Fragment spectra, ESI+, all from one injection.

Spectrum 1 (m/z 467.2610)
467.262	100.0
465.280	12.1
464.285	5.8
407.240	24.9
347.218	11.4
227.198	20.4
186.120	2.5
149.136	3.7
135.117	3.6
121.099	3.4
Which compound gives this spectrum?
Best ion formula, uncertain: C23H40NaO8+. RT = 381 s

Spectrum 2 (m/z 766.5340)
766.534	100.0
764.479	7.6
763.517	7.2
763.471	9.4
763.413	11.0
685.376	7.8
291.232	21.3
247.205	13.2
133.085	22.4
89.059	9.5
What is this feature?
Small ions: 89.059 C4H9O2+. Often a marker: 89.059 (polyethylene glycol unit); isomers are possible. RT = 381 s

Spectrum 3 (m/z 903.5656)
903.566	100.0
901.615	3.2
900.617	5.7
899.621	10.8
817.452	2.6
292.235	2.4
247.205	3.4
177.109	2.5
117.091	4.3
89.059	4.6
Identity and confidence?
Best ion formula, uncertain: C45H84NaO16+. This ion alone may not settle the call. RT = 380 s

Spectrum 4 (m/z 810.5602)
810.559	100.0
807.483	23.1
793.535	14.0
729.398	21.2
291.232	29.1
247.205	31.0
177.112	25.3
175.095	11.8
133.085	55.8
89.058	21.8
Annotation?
Best ion formula, uncertain: C41H80NO14+. This scan alone may not settle the call. RT = 380 s

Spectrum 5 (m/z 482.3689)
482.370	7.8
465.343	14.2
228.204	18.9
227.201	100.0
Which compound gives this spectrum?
[M+NH4]+ of C24H48O8; probably CCCCCCCCCCCC(=O)OCCOCCOCCOCCOCCOCCO or a near isomer. Likely class: Fatty Acyls. Estimated probability 0.77. RT = 378 s.
Possible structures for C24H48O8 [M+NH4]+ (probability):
CCCCCCCCCCCC(=O)OCCOCCOCCOCCOCCOCCO 77%
not listed 23%

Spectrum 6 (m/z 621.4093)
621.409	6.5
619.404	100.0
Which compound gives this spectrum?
Best ion formula, uncertain: C30H60NaO11+. The selected precursor is its M+2 isotope peak. Estimated probability 0.77. RT = 376 s

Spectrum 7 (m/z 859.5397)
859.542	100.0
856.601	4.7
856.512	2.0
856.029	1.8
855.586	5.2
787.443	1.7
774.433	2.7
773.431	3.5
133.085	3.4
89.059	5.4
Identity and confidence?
Best ion formula, uncertain: C43H80NaO15+. This scan alone may not settle the call. RT = 380 s

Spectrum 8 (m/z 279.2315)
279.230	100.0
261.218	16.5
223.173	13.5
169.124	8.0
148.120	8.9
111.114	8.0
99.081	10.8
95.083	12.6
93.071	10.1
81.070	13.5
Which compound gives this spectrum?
Best ion formula, uncertain: C18H31O2+. RT = 381 s

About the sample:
Organism: Homo sapiens
MS platform: maXis impact HD
Study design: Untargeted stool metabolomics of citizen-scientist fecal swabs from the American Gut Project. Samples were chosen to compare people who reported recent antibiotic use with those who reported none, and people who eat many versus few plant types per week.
Extract: 90% ethanol-water
Method: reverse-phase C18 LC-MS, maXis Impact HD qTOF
Material: stool (fecal swab)
Data set: American Gut Phase 1 - Metabolomics
Tags: human, stool, fecal, metabolome
